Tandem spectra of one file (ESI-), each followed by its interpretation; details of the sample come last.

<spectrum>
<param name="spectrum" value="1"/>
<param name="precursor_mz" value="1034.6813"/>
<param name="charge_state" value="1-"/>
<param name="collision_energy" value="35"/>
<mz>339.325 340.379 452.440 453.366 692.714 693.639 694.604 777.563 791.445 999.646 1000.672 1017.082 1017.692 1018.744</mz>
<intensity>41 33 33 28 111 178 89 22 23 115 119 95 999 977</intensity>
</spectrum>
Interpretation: Ion formula probably C53H92N7O13-. A better scan would help confirm this. Much of the strong signal is not assigned to this ion. It comes off at 6298 s.

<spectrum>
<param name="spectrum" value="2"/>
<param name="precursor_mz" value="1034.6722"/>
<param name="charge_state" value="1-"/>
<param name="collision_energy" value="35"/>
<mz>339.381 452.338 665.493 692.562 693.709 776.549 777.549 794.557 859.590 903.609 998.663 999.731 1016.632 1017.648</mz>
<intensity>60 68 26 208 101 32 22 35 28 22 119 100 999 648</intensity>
<annotation>"" "" "" "" "" "" "" "" "" "" "C53H88N7O11- loss of 2 H2O" "" "" "C53H89N6O13- loss of NH3"</annotation>
</spectrum>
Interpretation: Ion formula probably C53H92N7O13-. Estimated probability 0.61. It comes off at 6302 s.
Structure candidates for C53H93N7O13 [M-H]-, most likely first: 0.30 Surfactin C, CC(C)CCCCCCCCCC1CC(O)=NC(CCC(=O)O)C(O)=NC(CC(C)C)C(O)=NC(CC(C)C)C(O)=NC(C(C)C)C(O)=NC(CC(=O)O)C(O)=NC(CC(C)C)C(O)=NC(CC(C)C)C(=O)O1; 0.70 other

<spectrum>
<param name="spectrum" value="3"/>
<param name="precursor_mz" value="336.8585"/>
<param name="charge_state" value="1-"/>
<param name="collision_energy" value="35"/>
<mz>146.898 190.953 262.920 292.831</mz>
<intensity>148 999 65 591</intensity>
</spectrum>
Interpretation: Reads as inorganic or metal-containing ion. Estimated probability 0.65. It comes off at 6308 s.

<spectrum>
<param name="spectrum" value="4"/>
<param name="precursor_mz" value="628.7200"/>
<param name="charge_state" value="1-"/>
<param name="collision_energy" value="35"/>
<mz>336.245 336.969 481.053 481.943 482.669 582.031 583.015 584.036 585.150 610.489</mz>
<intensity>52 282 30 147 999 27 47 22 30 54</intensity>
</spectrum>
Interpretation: Reads as inorganic or metal-containing ion. Estimated probability 0.65. It comes off at 6310 s.

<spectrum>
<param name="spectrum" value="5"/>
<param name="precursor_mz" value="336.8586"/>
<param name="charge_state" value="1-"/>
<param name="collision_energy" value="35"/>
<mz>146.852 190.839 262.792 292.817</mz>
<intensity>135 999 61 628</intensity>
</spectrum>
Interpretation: Reads as inorganic or metal-containing ion. Estimated probability 0.65. It comes off at 6311 s.

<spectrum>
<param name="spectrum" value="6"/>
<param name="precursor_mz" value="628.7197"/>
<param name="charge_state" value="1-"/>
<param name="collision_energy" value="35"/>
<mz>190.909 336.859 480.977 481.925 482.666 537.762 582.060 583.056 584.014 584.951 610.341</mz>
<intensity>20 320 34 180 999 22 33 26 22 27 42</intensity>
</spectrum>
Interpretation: Reads as inorganic or metal-containing ion. Estimated probability 0.65. It comes off at 6313 s.

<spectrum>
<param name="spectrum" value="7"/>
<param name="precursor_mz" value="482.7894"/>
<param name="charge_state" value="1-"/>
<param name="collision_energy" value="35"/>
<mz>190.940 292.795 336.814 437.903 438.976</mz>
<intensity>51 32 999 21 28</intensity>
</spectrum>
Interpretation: Reads as inorganic or metal-containing ion. Estimated probability 0.65. It comes off at 6314 s.

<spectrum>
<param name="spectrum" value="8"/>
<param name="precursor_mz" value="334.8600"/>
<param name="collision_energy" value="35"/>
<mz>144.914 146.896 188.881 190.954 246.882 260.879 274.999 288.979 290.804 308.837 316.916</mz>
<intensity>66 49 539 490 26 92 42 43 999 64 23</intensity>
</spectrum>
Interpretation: Reads as inorganic or metal-containing ion. Estimated probability 0.65. It comes off at 6314 s.

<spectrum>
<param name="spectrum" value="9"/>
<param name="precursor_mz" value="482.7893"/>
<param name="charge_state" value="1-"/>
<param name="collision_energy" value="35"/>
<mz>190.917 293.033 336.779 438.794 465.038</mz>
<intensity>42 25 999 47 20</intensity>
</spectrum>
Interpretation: Reads as inorganic or metal-containing ion. Estimated probability 0.65. It comes off at 6316 s.

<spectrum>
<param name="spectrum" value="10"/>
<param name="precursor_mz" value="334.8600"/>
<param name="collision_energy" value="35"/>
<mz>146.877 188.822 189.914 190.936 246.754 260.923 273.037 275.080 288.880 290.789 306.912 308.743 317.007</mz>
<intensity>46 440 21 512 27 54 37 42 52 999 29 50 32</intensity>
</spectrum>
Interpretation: Reads as inorganic or metal-containing ion. Estimated probability 0.65. It comes off at 6316 s.

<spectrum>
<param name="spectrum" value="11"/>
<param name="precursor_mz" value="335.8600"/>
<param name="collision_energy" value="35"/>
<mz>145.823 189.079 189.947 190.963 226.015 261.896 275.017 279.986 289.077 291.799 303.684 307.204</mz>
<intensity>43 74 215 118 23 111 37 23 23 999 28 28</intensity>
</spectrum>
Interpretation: Reads as inorganic or metal-containing ion. Estimated probability 0.65. It comes off at 6318 s.

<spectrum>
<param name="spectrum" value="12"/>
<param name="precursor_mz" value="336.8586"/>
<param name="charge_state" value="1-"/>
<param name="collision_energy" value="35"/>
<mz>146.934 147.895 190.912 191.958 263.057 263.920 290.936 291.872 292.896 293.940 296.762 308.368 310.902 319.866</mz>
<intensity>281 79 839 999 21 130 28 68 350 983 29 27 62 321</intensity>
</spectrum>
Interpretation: Reads as inorganic or metal-containing ion. Estimated probability 0.65. It comes off at 6319 s.

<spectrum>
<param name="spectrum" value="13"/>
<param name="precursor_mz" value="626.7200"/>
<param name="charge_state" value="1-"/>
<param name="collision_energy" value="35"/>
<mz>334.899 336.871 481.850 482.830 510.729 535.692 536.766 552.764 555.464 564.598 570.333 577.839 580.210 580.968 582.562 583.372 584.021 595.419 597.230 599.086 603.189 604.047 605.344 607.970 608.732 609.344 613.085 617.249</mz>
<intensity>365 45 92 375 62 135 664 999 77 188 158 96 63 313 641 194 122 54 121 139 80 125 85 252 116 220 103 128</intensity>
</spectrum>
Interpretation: Reads as inorganic or metal-containing ion. Estimated probability 0.65. It comes off at 6319 s.

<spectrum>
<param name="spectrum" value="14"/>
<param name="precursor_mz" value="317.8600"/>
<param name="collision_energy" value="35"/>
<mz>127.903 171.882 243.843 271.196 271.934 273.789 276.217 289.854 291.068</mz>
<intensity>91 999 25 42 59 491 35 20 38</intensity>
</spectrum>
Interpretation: Reads as inorganic or metal-containing ion. Estimated probability 0.65. It comes off at 6321 s.

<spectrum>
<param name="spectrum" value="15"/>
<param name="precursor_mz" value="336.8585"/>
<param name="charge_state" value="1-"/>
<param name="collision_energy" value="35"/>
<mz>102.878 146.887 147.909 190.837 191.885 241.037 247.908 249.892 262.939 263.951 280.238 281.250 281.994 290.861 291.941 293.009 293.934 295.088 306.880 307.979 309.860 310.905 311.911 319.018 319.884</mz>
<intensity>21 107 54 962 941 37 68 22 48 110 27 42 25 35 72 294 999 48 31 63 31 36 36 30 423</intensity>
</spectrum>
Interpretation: Reads as inorganic or metal-containing ion. Estimated probability 0.65. It comes off at 6322 s.

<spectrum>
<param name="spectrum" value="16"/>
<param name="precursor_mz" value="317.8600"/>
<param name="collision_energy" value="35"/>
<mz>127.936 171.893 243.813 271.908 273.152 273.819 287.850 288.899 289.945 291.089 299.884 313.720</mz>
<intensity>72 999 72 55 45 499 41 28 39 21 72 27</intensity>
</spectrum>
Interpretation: Reads as inorganic or metal-containing ion. Estimated probability 0.65. It comes off at 6323 s.

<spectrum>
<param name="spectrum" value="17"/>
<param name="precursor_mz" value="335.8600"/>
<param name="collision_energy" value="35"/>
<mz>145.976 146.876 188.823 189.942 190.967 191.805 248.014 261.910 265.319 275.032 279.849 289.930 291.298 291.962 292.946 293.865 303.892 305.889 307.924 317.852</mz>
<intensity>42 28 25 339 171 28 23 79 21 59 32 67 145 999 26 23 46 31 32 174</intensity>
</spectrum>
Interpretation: Reads as inorganic or metal-containing ion. Estimated probability 0.65. It comes off at 6324 s.

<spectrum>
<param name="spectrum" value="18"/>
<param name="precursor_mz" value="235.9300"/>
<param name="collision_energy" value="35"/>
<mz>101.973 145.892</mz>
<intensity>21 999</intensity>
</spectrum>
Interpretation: Reads as inorganic or metal-containing ion. Estimated probability 0.65. It comes off at 6325 s.

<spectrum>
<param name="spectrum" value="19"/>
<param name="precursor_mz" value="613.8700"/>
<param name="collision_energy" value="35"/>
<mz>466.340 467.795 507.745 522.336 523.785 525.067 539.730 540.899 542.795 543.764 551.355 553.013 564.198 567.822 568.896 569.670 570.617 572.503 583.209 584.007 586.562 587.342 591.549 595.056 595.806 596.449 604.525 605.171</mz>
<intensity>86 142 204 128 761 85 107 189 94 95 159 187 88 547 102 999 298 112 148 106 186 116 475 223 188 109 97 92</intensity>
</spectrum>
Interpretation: Reads as inorganic or metal-containing ion. Estimated probability 0.65. The spectrum may be mixed. It comes off at 6326 s.

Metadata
Listed for the study as a whole: food metagenome, blank sample
MS platform: LTQ-FT (Thermo Fisher Scientific)
Sample: food: Natto; organism: food metagenome
Data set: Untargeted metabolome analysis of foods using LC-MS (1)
